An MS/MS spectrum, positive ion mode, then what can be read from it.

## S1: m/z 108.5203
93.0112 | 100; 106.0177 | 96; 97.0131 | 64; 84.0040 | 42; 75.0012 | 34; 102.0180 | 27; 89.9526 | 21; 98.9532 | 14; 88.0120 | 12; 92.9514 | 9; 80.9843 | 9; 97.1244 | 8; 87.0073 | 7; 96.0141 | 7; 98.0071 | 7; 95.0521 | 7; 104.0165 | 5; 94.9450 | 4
No annotation. Retention time: 531 s.

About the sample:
The study covers: Mus musculus, Leishmania major
Acquired on: maXis
Project: Molecular changes associated with cutaneous leishmaniasis
